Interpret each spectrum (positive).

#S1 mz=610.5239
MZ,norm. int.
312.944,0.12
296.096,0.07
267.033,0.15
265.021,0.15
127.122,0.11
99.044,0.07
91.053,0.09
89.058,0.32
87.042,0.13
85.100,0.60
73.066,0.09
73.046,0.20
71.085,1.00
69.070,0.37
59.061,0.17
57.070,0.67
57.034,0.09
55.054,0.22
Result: [M+NH4]+ of C33H68O8; a weak lead is CCCCCCCCCCCCCCOCC(C)OCC(C)OCC(C)OCC(C)OCC(C)OCCOCCO or something close to it. Class: Organooxygen compounds. This scan alone may not settle the call. Confidence 0.51. Elutes at 547 s.
Peak formulas, by exact mass: 99.044: C5H7O2+; 85.100: C6H13+; 71.085: C5H11+; 69.070: C5H9+; 57.070: C4H9+; 57.034: C3H5O+; 55.054: C4H7+
Possible structures for C33H68O8 [M+NH4]+ (probability): CCCCCCCCCCCCCCCOCC(C)OCC(C)OCC(C)OCC(C)OCCOCCOCCO 0.16; CCCCCCCCCCCCCCOCC(C)OCC(C)OCC(C)OCC(C)OCC(C)OCCOCCO 0.09; none of these 0.75

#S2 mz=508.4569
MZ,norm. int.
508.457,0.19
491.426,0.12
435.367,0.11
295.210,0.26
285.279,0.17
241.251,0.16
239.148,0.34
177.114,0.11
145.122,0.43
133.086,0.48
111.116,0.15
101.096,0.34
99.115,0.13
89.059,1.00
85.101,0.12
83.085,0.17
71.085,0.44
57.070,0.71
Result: Best ion formula, uncertain: C28H62NO6+. Confidence 0.57. Elutes at 560 s.
Peak formulas, by exact mass: 508.457: C28H62NO6+ precursor; 435.367: C24H51O6+; 295.210: C14H31O6+; 241.251: C16H33O+; 239.148: C10H23O6+; 145.122: C8H17O2+; 101.096: C6H13O+; 85.101: C6H13+; 83.085: C6H11+; 71.085: C5H11+; 57.070: C4H9+
Possible structures for C28H58O6 [M+NH4]+ (probability): 2-[2-[2-[2-(2-octadecoxyethoxy)ethoxy]ethoxy]ethoxy]ethanol, CCCCCCCCCCCCCCCCCCOCCOCCOCCOCCOCCO 0.38; none of these 0.62

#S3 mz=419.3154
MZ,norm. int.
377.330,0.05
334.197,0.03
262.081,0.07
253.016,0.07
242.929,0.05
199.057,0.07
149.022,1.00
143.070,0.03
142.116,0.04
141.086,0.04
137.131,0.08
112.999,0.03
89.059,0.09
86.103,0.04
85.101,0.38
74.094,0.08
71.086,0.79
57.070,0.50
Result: Ion C26H43O4+, likely [M+H]+ of C26H42O4; structure open. Class: Benzene and substituted derivatives. This scan alone may not settle the call. Confidence 0.80. Elutes at 548 s.
Peak formulas, by exact mass: 137.131: C10H17+; 85.101: C6H13+; 71.086: C5H11+; 57.070: C4H9+
Possible structures for C26H42O4 [M+H]+ (probability): Diisononyl phthalate, CC(C)CCCCCCOC(=O)c1ccccc1C(=O)OCCCCCCC(C)C 0.10; Octyl decyl phthalate, CCCCCCCCCCOC(=O)c1ccccc1C(=O)OCCCCCCCC 0.04; none of these 0.86

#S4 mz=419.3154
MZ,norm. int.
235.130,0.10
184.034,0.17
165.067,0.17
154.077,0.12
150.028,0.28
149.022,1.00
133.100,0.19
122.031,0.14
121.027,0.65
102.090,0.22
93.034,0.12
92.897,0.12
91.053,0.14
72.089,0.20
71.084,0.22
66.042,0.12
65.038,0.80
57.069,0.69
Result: Composition C26H43O4+; not identified further. This scan alone may not settle the call. Elutes at 545 s.

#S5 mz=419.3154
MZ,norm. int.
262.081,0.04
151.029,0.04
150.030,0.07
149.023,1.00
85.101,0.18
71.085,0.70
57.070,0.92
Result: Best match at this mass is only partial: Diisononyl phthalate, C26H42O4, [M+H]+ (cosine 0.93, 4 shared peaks). Tentative formulas, best first: C26H43O4+ (64% of fragment height). The first would be C26H42O4 as [M+H]+. If C26H43O4+: assigned ions: 149.023 C8H5O3+, 85.101 C6H13+, 71.085 C5H11+, 57.070 C4H9+. Elutes at 558 s.

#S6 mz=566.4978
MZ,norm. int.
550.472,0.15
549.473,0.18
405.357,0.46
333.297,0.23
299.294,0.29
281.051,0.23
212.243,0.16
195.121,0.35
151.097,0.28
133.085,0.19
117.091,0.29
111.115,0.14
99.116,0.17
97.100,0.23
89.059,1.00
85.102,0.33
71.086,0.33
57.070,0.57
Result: Best ion formula, uncertain: C31H68NO7+. Confidence 0.57. Elutes at 556 s.
Peak formulas, by exact mass: 549.473: C31H65O7+; 405.357: C23H49O5+; 299.294: C19H39O2+; 151.097: C6H15O4+; 117.091: C6H13O2+; 99.116: C7H15+; 97.100: C7H13+; 85.102: C6H13+; 71.086: C5H11+; 57.070: C4H9+
Possible structures for C31H64O7 [M+NH4]+ (probability): CCCCCCCCCCCCCOCCOCCOCCOCCOCCOCCOCCCCCC 0.18; CCCCCCCCCCCCOCCOCCOCCOCCOCCOCCOCCCCCCC 0.14; CCCCCCCCCCCCCCCOCCOCCOCCOCCOCCOCCOCCCC 0.12; none of these 0.56

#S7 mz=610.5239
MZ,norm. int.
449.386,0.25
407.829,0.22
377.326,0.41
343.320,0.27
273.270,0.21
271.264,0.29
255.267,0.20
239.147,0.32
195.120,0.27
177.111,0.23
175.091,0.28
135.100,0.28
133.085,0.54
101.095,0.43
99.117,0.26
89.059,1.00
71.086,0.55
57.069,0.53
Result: Ion C33H72NO8+, likely [M+NH4]+ of C33H68O8; structure open. Confidence 0.74. Elutes at 551 s.
Peak formulas, by exact mass: 377.326: C21H45O5+; 271.264: C17H35O2+; 255.267: C17H35O+; 135.100: C6H15O3+; 101.095: C6H13O+; 99.117: C7H15+; 71.086: C5H11+; 57.069: C4H9+
Possible structures for C33H68O8 [M+NH4]+ (probability): CCCCCCCCCCCCOCCOCCOCCOCCOCCOCCOCCOCCCCCCC 0.23; CCCCCCCCCCCCCCCOCCOCCOCCOCCOCCOCCOCCOCCCC 0.20; CCCCCCCCCCCCCOCCOCCOCCOCCOCCOCCOCCOCCCCCC 0.05; none of these 0.52

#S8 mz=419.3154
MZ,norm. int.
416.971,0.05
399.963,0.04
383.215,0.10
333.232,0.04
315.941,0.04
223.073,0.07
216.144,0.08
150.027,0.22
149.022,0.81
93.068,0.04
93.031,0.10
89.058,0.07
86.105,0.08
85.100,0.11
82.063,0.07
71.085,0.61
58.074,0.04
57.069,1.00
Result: [M+H]+ of C26H42O4; a weak lead is Diisononyl phthalate, CC(C)CCCCCCOC(=O)c1ccccc1C(=O)OCCCCCCC(C)C or something close to it. Class: Benzene and substituted derivatives. This scan alone may not settle the call. Confidence 0.65. Elutes at 549 s.
Peak formulas, by exact mass: 71.085: C5H11+; 57.069: C4H9+
Possible structures for C26H42O4 [M+H]+ (probability): Diisononyl phthalate, CC(C)CCCCCCOC(=O)c1ccccc1C(=O)OCCCCCCC(C)C 0.34; Bis(3,5,5-trimethylhexyl) phthalate, CC(CCOC(=O)c1ccccc1C(=O)OCCC(C)CC(C)(C)C)CC(C)(C)C 0.08; CC(C)CCCCCCCOC(=O)c1ccccc1C(=O)OCCCCCC(C)C 0.06; Dinonyl phthalate, CCCCCCCCCOC(=O)c1ccccc1C(=O)OCCCCCCCCC 0.03; bis(2,6-dimethylheptyl) benzene-1,2-dicarboxylate, CC(C)CCCC(C)COC(=O)c1ccccc1C(=O)OCC(C)CCCC(C)C 0.03; none of these 0.46

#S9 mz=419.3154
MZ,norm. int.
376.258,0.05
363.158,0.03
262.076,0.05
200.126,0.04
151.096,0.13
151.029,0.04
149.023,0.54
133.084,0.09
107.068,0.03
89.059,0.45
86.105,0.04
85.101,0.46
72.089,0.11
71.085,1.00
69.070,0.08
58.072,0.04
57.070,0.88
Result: [M+H]+ of C26H42O4; a weak lead is Diisononyl phthalate, CC(C)CCCCCCOC(=O)c1ccccc1C(=O)OCCCCCCC(C)C or something close to it. Class: Benzene and substituted derivatives. Confidence 0.68. Elutes at 554 s.
Peak formulas, by exact mass: 151.096: C6H15O4+; 149.023: C8H5O3+; 85.101: C6H13+; 71.085: C5H11+; 69.070: C5H9+; 57.070: C4H9+
Possible structures for C26H42O4 [M+H]+ (probability): Diisononyl phthalate, CC(C)CCCCCCOC(=O)c1ccccc1C(=O)OCCCCCCC(C)C 0.18; Bis(3,5,5-trimethylhexyl) phthalate, CC(CCOC(=O)c1ccccc1C(=O)OCCC(C)CC(C)(C)C)CC(C)(C)C 0.09; CC(C)CCCCCCCOC(=O)c1ccccc1C(=O)OCCCCCC(C)C 0.06; Dinonyl phthalate, CCCCCCCCCOC(=O)c1ccccc1C(=O)OCCCCCCCCC 0.03; bis(2,6-dimethylheptyl) benzene-1,2-dicarboxylate, CC(C)CCCC(C)COC(=O)c1ccccc1C(=O)OCC(C)CCCC(C)C 0.03; none of these 0.61

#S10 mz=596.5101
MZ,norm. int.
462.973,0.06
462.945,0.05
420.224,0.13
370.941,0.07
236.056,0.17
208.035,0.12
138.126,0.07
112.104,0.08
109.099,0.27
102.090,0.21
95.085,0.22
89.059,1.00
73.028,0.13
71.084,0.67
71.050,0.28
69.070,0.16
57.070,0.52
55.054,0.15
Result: Ion C32H70NO8+, likely [M+NH4]+ of C32H66O8; structure open. This scan alone may not settle the call. Confidence 0.70. Elutes at 547 s.
Peak formulas, by exact mass: 95.085: C7H11+; 73.028: C3H5O2+; 71.050: C4H7O+; 69.070: C5H9+; 57.070: C4H9+; 55.054: C4H7+
Possible structures for C32H66O8 [M+NH4]+ (probability): CCCCCCCCCCCCCCCCCCOCCOCCOCCOCCOCCOCCOCCO 0.19; CCCCCCCCCCOCCOCCOCCOCCOCCOCCOCCOCCCCCCCC 0.05; CCCCCCCCCCCCOCCOCCOCCOCCOCCOCCOCCOCCCCCC 0.03; none of these 0.73

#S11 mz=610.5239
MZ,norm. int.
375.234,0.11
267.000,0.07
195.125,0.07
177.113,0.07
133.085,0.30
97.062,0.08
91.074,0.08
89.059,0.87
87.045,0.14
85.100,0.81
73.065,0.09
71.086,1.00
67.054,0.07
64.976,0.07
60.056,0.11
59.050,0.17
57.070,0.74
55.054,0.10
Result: [M+NH4]+ of C33H68O8; a weak lead is CCCCCCCCCCCCCCOCC(C)OCC(C)OCC(C)OCC(C)OCC(C)OCCOCCO or something close to it. Class: Organooxygen compounds. Confidence 0.52. Elutes at 548 s.
Peak formulas, by exact mass: 87.045: C4H7O2+; 85.100: C6H13+; 73.065: C4H9O+; 71.086: C5H11+; 67.054: C5H7+; 59.050: C3H7O+; 57.070: C4H9+; 55.054: C4H7+
Possible structures for C33H68O8 [M+NH4]+ (probability): CCCCCCCCCCCCCCCOCC(C)OCC(C)OCC(C)OCC(C)OCCOCCOCCO 0.20; CCCCCCCCCCCCCCOCC(C)OCC(C)OCC(C)OCC(C)OCC(C)OCCOCCO 0.11; none of these 0.69

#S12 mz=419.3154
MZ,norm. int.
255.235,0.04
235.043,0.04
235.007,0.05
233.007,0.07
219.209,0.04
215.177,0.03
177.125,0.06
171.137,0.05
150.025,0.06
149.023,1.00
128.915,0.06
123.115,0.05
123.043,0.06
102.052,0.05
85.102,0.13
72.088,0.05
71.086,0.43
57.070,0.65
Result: [M+H]+ of C26H42O4; a weak lead is Diisononyl phthalate, CC(C)CCCCCCOC(=O)c1ccccc1C(=O)OCCCCCCC(C)C or something close to it. Class: Benzene and substituted derivatives. This scan alone may not settle the call. Confidence 0.65. Elutes at 552 s.
Peak formulas, by exact mass: 171.137: C10H19O2+; 149.023: C8H5O3+; 85.102: C6H13+; 71.086: C5H11+; 57.070: C4H9+
Possible structures for C26H42O4 [M+H]+ (probability): Diisononyl phthalate, CC(C)CCCCCCOC(=O)c1ccccc1C(=O)OCCCCCCC(C)C 0.34; Bis(3,5,5-trimethylhexyl) phthalate, CC(CCOC(=O)c1ccccc1C(=O)OCCC(C)CC(C)(C)C)CC(C)(C)C 0.08; CC(C)CCCCCCCOC(=O)c1ccccc1C(=O)OCCCCCC(C)C 0.06; Dinonyl phthalate, CCCCCCCCCOC(=O)c1ccccc1C(=O)OCCCCCCCCC 0.03; bis(2,6-dimethylheptyl) benzene-1,2-dicarboxylate, CC(C)CCCC(C)COC(=O)c1ccccc1C(=O)OCC(C)CCCC(C)C 0.03; none of these 0.46

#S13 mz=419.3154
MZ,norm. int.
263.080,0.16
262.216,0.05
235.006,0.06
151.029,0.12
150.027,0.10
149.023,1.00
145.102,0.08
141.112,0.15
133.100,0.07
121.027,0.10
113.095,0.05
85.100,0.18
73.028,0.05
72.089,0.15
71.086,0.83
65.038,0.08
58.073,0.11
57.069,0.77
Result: Ion C26H43O4+, likely [M+H]+ of C26H42O4; structure open. Class: Benzene and substituted derivatives. This scan alone may not settle the call. Confidence 0.76. Elutes at 545 s.
Peak formulas, by exact mass: 149.023: C8H5O3+; 85.100: C6H13+; 73.028: C3H5O2+; 71.086: C5H11+; 65.038: C5H5+; 57.069: C4H9+
Possible structures for C26H42O4 [M+H]+ (probability): Diisononyl phthalate, CC(C)CCCCCCOC(=O)c1ccccc1C(=O)OCCCCCCC(C)C 0.27; Octyl decyl phthalate, CCCCCCCCCCOC(=O)c1ccccc1C(=O)OCCCCCCCC 0.04; none of these 0.69

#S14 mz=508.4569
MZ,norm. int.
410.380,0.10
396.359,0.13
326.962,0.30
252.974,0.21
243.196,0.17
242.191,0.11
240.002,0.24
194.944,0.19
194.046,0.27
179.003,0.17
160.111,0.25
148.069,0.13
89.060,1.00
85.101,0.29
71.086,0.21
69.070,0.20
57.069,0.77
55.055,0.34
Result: Best ion formula, uncertain: C28H62NO6+. Confidence 0.57. Elutes at 552 s.
Peak formulas, by exact mass: 243.196: C14H27O3+; 160.111: C11H14N+; 85.101: C6H13+; 71.086: C5H11+; 69.070: C5H9+; 57.069: C4H9+; 55.055: C4H7+

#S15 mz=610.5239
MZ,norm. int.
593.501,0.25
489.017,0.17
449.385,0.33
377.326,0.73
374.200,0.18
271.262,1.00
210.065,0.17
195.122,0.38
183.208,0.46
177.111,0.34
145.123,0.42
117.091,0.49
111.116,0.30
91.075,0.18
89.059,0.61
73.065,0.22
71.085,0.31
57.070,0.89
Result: Best ion formula, uncertain: C33H72NO8+. This scan alone may not settle the call. Confidence 0.72. Elutes at 547 s.
Peak formulas, by exact mass: 593.501: C33H69O8+; 449.385: C25H53O6+; 377.326: C21H45O5+; 271.262: C17H35O2+; 195.122: C8H19O5+; 145.123: C8H17O2+; 117.091: C6H13O2+; 111.116: C8H15+; 91.075: C4H11O2+; 73.065: C4H9O+; 71.085: C5H11+; 57.070: C4H9+
Possible structures for C33H68O8 [M+NH4]+ (probability): CCCCCCCCCCCCOCCOCCOCCOCCOCCOCCOCCOCCCCCCC 0.14; CCCCCCCCCCCCCCCOCCOCCOCCOCCOCCOCCOCCOCCCC 0.13; CCCCCCCCCCCCCOCCOCCOCCOCCOCCOCCOCCOCCCCCC 0.03; none of these 0.70

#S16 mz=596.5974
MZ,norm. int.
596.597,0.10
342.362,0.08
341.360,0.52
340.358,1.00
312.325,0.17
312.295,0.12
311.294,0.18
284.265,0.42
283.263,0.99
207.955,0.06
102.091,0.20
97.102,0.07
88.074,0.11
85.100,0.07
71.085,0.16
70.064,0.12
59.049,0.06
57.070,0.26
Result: Best ion formula, uncertain: C38H78NO3+. Confidence 0.59. Elutes at 558 s.
Peak formulas, by exact mass: 596.597: C38H78NO3+ precursor; 340.358: C22H46NO+; 312.325: C20H42NO+; 311.294: C20H39O2+; 283.263: C18H35O2+; 102.091: C5H12NO+; 85.100: C6H13+; 71.085: C5H11+; 70.064: C4H8N+; 59.049: C3H7O+; 57.070: C4H9+

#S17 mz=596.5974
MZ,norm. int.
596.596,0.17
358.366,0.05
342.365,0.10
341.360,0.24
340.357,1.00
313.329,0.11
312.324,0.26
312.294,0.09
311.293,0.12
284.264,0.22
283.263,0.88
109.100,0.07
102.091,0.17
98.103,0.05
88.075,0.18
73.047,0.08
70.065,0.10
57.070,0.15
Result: Best ion formula, uncertain: C38H78NO3+. Confidence 0.59. Elutes at 559 s.
Peak formulas, by exact mass: 596.596: C38H78NO3+ precursor; 358.366: C22H48NO2+; 340.357: C22H46NO+; 312.324: C20H42NO+; 311.293: C20H39O2+; 283.263: C18H35O2+; 102.091: C5H12NO+; 88.075: C4H10NO+; 70.065: C4H8N+; 57.070: C4H9+

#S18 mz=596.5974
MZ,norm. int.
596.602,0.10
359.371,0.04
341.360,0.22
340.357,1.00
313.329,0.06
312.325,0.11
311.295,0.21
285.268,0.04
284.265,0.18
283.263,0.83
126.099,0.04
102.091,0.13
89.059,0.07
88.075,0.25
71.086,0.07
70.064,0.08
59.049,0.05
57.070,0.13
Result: Best ion formula, uncertain: C38H78NO3+. Confidence 0.59. Elutes at 560 s.
Peak formulas, by exact mass: 596.602: C38H78NO3+ precursor; 340.357: C22H46NO+; 312.325: C20H42NO+; 311.295: C20H39O2+; 283.263: C18H35O2+; 102.091: C5H12NO+; 88.075: C4H10NO+; 71.086: C5H11+; 70.064: C4H8N+; 59.049: C3H7O+; 57.070: C4H9+

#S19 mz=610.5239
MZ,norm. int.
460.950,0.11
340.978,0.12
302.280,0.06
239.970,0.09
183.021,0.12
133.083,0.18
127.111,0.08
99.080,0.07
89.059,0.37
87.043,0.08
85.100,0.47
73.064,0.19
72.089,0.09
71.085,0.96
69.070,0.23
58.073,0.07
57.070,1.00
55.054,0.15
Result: [M+NH4]+ of C33H68O8; a weak lead is CCCCCCCCCCCCCCOCC(C)OCC(C)OCC(C)OCC(C)OCC(C)OCCOCCO or something close to it. Class: Organooxygen compounds. Confidence 0.51. Elutes at 551 s.
Peak formulas, by exact mass: 127.111: C8H15O+; 99.080: C6H11O+; 85.100: C6H13+; 73.064: C4H9O+; 71.085: C5H11+; 69.070: C5H9+; 57.070: C4H9+; 55.054: C4H7+
Possible structures for C33H68O8 [M+NH4]+ (probability): CCCCCCCCCCCCCCCOCC(C)OCC(C)OCC(C)OCC(C)OCCOCCOCCO 0.20; CCCCCCCCCCCCCCOCC(C)OCC(C)OCC(C)OCC(C)OCC(C)OCCOCCO 0.11; none of these 0.69

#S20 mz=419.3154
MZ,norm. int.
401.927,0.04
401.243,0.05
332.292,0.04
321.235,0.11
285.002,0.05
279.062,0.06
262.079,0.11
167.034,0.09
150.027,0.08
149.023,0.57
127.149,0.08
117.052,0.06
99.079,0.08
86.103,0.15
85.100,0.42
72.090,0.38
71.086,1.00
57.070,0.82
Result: [M+H]+ of C26H42O4; a weak lead is Diisononyl phthalate, CC(C)CCCCCCOC(=O)c1ccccc1C(=O)OCCCCCCC(C)C or something close to it. Class: Benzene and substituted derivatives. This scan alone may not settle the call. Confidence 0.65. Elutes at 549 s.
Peak formulas, by exact mass: 167.034: C8H7O4+; 149.023: C8H5O3+; 85.100: C6H13+; 71.086: C5H11+; 57.070: C4H9+
Possible structures for C26H42O4 [M+H]+ (probability): Diisononyl phthalate, CC(C)CCCCCCOC(=O)c1ccccc1C(=O)OCCCCCCC(C)C 0.34; Bis(3,5,5-trimethylhexyl) phthalate, CC(CCOC(=O)c1ccccc1C(=O)OCCC(C)CC(C)(C)C)CC(C)(C)C 0.08; CC(C)CCCCCCCOC(=O)c1ccccc1C(=O)OCCCCCC(C)C 0.06; Dinonyl phthalate, CCCCCCCCCOC(=O)c1ccccc1C(=O)OCCCCCCCCC 0.03; bis(2,6-dimethylheptyl) benzene-1,2-dicarboxylate, CC(C)CCCC(C)COC(=O)c1ccccc1C(=O)OCC(C)CCCC(C)C 0.03; none of these 0.46

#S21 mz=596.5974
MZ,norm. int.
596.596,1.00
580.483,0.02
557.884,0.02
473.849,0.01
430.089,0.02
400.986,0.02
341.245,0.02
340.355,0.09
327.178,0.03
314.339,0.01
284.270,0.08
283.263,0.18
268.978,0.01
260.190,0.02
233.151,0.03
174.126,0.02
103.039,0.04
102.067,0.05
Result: Best ion formula, uncertain: C38H78NO3+. Confidence 0.87. Elutes at 558 s.
Peak formulas, by exact mass: 596.596: C38H78NO3+ precursor; 283.263: C18H35O2+; 103.039: C4H7O3+

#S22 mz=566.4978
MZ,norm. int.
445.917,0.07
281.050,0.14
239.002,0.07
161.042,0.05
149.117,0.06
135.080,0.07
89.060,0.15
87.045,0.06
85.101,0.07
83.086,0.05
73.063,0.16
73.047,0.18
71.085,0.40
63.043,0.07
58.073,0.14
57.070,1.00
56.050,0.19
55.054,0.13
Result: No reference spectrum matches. No formula scored well. Fragments with one fitting formula: 149.117 C7H17O3+, 89.060 C4H9O2+, 85.101 C6H13+, 71.085 C5H11+, 63.043 C2H7O2+, 57.070 C4H9+, 56.050 C3H6N+, 55.054 C4H7+. Elutes at 555 s.

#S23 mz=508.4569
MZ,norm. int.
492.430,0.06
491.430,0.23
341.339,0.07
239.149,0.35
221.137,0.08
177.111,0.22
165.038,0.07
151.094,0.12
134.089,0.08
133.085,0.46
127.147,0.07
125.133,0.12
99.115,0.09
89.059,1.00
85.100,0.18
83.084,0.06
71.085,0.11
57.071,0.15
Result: [M+NH4]+ of C28H58O6; a weak lead is 2-[2-[2-[2-(2-octadecoxyethoxy)ethoxy]ethoxy]ethoxy]ethanol, CCCCCCCCCCCCCCCCCCOCCOCCOCCOCCOCCO or something close to it. Class: Organooxygen compounds. Confidence 0.56. Elutes at 550 s.
Peak formulas, by exact mass: 491.430: C28H59O6+; 239.149: C10H23O6+; 125.133: C9H17+; 71.085: C5H11+
Possible structures for C28H58O6 [M+NH4]+ (probability): 2-[2-[2-[2-(2-octadecoxyethoxy)ethoxy]ethoxy]ethoxy]ethanol, CCCCCCCCCCCCCCCCCCOCCOCCOCCOCCOCCO 0.56; none of these 0.44

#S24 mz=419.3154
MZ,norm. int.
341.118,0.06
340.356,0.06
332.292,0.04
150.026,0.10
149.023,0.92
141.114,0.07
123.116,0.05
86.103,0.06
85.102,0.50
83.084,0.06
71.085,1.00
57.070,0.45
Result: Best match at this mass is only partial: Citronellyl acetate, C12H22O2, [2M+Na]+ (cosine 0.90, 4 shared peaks). Tentative formulas, best first: C26H43O4+ (62% of fragment height). The first would be C26H42O4 as [M+H]+. If C26H43O4+: main product ions: 149.023 C8H5O3+, 123.116 C9H15+, 85.102 C6H13+, 71.085 C5H11+, 57.070 C4H9+. Elutes at 545 s.

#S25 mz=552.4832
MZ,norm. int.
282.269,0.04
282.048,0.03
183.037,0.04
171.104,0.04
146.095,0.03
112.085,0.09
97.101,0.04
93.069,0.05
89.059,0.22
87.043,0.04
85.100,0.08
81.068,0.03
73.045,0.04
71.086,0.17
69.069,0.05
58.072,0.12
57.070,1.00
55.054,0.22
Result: [M+NH4]+ of C30H62O7; probably CCCCCCCCCCCCCCCCCCOCCOCCOCCOCCOCCOCCO or a near isomer. Confidence 0.71. Elutes at 549 s.
Peak formulas, by exact mass: 93.069: C7H9+; 87.043: C4H7O2+; 85.100: C6H13+; 71.086: C5H11+; 69.069: C5H9+; 57.070: C4H9+; 55.054: C4H7+
Possible structures for C30H62O7 [M+NH4]+ (probability): CCCCCCCCCCCCCCCCCCOCCOCCOCCOCCOCCOCCO 0.71; none of these 0.29

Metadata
Mass spectrometer: 6545 Q-TOF LC/MS
Study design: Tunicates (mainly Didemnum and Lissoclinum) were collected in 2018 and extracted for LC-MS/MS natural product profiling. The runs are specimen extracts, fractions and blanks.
Run type: blank
Method: Agilent 6545 Q-TOF LC/MS
Title: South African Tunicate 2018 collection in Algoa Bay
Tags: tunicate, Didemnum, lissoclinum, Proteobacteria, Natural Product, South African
